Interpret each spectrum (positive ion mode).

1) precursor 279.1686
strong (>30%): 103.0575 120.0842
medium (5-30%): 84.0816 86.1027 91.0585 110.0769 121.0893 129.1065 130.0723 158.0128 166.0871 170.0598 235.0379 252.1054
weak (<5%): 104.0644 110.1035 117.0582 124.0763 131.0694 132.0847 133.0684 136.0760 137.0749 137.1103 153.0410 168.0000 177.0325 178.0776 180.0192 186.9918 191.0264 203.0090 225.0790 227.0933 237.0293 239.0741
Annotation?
Composition C15H23N2O3+; not identified further. Much of the strong signal is not assigned to this ion. Retention 3.3 min.

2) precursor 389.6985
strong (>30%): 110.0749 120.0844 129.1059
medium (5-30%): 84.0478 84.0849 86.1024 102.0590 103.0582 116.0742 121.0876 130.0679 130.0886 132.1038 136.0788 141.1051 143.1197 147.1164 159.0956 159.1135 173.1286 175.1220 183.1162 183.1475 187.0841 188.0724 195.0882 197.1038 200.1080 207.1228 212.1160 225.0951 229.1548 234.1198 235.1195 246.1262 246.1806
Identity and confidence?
Fragments with one fitting formula: 147.1164 C11H15+. Formula: undetermined. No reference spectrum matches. Retention 3.4 min.

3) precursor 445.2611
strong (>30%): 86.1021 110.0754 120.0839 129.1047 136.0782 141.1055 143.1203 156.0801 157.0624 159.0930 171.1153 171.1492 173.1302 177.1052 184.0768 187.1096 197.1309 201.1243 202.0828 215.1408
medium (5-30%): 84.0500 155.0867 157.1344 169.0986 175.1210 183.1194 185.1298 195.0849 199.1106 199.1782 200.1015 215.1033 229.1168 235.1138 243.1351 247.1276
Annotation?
Fragments with one fitting formula: 157.1344 C8H17N2O+, 155.0867 C12H11+. Formula: undetermined. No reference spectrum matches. Retention 3.3 min.

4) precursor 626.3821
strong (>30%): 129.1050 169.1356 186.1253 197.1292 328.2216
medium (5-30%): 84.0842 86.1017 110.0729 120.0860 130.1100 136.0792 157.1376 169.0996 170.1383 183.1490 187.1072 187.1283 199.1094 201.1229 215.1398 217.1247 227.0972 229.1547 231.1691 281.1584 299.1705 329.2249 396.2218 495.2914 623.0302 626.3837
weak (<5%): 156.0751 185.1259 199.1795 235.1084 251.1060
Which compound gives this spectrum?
Ion C29H52N7O8+, likely [M+H]+ of C29H51N7O8; structure open. Estimated probability 0.82. Retention 3.3 min.
Peak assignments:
183.1490 C10H19N2O+
187.1072 C8H15N2O3+
197.1292 C10H17N2O2+
201.1229 C9H17N2O3+
215.1398 C10H19N2O3+
229.1547 C11H21N2O3+
235.1084 C12H15N2O3+
396.2218 C13H30N7O7+
495.2914 C23H39N6O6+
626.3837 C29H52N7O8+ precursor

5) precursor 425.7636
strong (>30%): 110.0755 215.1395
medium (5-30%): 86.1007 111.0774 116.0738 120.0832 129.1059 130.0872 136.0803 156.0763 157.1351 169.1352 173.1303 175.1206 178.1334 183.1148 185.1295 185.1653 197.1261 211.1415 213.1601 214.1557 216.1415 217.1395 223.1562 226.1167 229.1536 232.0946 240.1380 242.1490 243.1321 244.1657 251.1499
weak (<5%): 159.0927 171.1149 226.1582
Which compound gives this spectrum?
Fragments with one fitting formula: 156.0763 C6H10N3O2+, 130.0872 C6H12NO2+. Formula: undetermined. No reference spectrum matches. Retention 3.3 min.

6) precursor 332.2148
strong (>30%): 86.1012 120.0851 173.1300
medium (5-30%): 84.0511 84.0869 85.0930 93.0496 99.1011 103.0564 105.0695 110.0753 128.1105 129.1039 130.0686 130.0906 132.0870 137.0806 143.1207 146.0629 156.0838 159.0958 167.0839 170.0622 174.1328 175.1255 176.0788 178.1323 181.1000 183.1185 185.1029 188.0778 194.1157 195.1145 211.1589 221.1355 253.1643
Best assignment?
Tentative composition C15H30N3O5+. This spectrum alone may not be enough to confirm it. Much of the strong signal is not assigned to this ion. Retention 3.3 min.

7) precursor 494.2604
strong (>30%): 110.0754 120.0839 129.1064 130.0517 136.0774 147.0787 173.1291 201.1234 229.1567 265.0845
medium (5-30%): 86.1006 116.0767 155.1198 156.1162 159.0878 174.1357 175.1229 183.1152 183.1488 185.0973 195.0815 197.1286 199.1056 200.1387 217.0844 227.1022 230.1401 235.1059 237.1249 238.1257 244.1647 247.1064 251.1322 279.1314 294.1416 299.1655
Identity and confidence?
Ion C23H36N5O7+, likely [M+H]+ of C23H35N5O7; structure open. A better scan would help confirm this. Estimated probability 0.74. Retention 3.4 min.
Peak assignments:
147.0787 C8H9N3+•
159.0878 C5H11N4O2+
173.1291 C8H17N2O2+
174.1357 C6H16N5O+
175.1229 C11H15N2+
183.1488 C10H19N2O+
185.0973 C13H13O+
195.0815 C14H11O+
197.1286 C10H17N2O2+
199.1056 C7H13N5O2+•
200.1387 C9H18N3O2+
201.1234 C9H17N2O3+
217.0844 C11H11N3O2+•
227.1022 C10H15N2O4+
229.1567 C14H19N3+•
237.1249 C12H17N2O3+
244.1647 C11H22N3O3+
251.1322 C17H17NO+•
265.0845 C15H11N3O2+•
279.1314 C9H19N4O6+
294.1416 C9H20N5O6+
299.1655 C19H23O3+
Ranked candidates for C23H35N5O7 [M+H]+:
0.06 CCC(C)C(NC(=O)C(N)CO)C(=O)NC(Cc1ccccc1)C(=O)NC(CCC(N)=O)C(=O)O (in silico)
0.04 CC(C)CC(NC(=O)C(N)CO)C(=O)NC(Cc1ccccc1)C(=O)NC(CCC(N)=O)C(=O)O (in silico)
0.90 not listed

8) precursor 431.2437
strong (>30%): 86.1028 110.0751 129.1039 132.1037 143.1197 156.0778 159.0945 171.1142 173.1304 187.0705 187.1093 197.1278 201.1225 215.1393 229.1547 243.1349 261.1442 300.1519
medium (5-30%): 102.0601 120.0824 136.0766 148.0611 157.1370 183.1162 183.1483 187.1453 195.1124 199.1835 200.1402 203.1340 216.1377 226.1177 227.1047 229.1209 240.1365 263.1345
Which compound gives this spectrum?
Fragments with one fitting formula: 136.0766 C8H10NO+. Often a marker: 136.0766 (tyrosine immonium); isomers are possible. Formula: undetermined. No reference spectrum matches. Retention 3.3 min.

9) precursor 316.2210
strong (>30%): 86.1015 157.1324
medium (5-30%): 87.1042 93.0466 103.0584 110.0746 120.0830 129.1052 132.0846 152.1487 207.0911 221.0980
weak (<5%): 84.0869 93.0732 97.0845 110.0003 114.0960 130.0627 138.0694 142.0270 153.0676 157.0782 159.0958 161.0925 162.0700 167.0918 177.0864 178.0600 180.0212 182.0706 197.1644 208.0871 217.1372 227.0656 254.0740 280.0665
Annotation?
Tentative composition C15H30N3O4+. A better scan would help confirm this. Much of the strong signal is not assigned to this ion. Retention 3.3 min.

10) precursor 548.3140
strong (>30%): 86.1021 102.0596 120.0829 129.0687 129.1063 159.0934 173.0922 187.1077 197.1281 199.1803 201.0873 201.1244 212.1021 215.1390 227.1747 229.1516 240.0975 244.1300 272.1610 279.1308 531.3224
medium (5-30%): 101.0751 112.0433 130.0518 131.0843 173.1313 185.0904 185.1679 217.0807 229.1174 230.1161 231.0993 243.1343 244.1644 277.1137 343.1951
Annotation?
Fragments with one fitting formula: 173.0922 C7H13N2O3+. Formula: undetermined. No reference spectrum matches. Retention 3.4 min.

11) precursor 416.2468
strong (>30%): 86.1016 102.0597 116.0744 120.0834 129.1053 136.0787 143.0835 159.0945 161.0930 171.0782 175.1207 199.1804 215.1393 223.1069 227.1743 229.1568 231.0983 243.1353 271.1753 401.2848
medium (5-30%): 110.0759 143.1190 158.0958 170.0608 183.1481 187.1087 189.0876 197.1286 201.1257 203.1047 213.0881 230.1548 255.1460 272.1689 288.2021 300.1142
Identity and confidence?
Fragments with one fitting formula: 158.0958 C11H12N+, 143.1190 C7H15N2O+. Formula: undetermined. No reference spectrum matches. Retention 3.4 min.

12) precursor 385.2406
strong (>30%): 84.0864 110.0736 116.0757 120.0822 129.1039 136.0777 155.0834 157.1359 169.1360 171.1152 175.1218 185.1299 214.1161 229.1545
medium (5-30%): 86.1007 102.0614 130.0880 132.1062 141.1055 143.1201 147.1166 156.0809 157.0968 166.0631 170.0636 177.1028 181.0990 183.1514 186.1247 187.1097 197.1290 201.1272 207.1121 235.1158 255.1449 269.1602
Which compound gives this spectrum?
Fragments with one fitting formula: 156.0809 C11H10N+, 147.1166 C11H15+. Formula: undetermined. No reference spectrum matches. Retention 3.2 min.

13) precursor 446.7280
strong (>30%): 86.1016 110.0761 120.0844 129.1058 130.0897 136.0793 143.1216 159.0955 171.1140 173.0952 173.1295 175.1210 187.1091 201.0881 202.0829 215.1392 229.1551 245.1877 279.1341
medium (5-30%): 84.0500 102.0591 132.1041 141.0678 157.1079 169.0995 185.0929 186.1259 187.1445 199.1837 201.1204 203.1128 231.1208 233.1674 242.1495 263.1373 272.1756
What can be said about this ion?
Fragments with one fitting formula: 157.1079 C6H13N4O+. Formula: undetermined. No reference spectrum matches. Retention 3.4 min.

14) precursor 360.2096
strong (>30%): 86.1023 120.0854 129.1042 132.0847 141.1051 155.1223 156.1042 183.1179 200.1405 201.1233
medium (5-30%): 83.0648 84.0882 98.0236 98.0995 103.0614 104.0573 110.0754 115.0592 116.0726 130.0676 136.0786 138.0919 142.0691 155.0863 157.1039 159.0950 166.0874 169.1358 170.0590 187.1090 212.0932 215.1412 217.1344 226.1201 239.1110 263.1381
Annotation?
Composition C16H30N3O6+; not identified further. A better scan would help confirm this. Much of the strong signal is not assigned to this ion. Retention 3.4 min.

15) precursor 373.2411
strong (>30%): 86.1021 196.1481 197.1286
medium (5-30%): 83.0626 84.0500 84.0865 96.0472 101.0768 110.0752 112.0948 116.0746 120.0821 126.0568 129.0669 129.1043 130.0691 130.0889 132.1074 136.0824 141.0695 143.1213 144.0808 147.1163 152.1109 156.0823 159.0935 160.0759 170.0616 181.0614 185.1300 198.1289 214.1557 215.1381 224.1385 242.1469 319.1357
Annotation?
Composition C17H33N4O5+; not identified further. A better scan would help confirm this. Much of the strong signal is not assigned to this ion. Retention 3.3 min.

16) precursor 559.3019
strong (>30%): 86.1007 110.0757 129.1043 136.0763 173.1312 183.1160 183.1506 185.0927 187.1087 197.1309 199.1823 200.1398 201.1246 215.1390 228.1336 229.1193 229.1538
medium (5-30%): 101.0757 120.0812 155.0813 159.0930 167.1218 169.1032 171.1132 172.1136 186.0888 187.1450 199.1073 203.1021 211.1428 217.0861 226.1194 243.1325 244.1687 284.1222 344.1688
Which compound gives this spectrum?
Tentative composition C24H43N6O9+. A better scan would help confirm this. Estimated probability 0.69. Retention 3.4 min.
Peak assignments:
120.0812 C8H10N+
136.0763 C8H10NO+
155.0813 C7H11N2O2+
171.1132 C8H15N2O2+
183.1506 C10H19N2O+
185.0927 C8H13N2O3+
187.1087 C8H15N2O3+
187.1450 C9H19N2O2+
199.1073 C9H15N2O3+
200.1398 C9H18N3O2+
201.1246 C9H17N2O3+
203.1021 C8H15N2O4+
211.1428 C9H17N5O+•
215.1390 C10H19N2O3+
217.0861 C13H13O3+
226.1194 C10H16N3O3+
243.1325 C9H17N5O3+•
344.1688 C11H26N3O9+

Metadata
Organism or sample type: Mus musculus
MS platform: maXis 4G
Study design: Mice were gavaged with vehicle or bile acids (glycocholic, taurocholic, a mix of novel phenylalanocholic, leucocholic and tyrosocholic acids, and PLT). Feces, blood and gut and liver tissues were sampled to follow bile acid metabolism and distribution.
This injection: material: duodenum; treatment: PLT bile acid gavage; extract: methanol-water (7:3)
Title: Bile acids gavage experiment
Keywords: bile acids, mice
Repository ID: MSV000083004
